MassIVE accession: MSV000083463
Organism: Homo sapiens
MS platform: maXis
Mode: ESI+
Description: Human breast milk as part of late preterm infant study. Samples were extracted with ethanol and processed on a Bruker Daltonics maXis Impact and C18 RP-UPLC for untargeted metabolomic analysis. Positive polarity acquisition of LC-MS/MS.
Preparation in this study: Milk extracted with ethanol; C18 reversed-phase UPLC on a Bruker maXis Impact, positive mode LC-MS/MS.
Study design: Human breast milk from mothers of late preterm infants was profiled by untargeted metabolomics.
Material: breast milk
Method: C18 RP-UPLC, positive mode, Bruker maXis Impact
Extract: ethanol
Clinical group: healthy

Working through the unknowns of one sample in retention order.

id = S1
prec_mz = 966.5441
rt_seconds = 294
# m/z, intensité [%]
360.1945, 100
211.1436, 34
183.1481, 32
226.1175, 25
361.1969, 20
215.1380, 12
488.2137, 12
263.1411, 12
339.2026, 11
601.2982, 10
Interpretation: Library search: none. No formula scored well.

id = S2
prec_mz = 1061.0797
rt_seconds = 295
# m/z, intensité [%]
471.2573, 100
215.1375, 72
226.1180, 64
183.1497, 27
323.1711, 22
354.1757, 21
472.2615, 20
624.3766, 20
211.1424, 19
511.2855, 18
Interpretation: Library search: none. No formula scored well.

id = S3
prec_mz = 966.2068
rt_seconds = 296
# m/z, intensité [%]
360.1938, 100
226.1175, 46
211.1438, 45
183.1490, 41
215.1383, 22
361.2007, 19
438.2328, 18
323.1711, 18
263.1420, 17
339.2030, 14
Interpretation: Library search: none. No formula scored well.
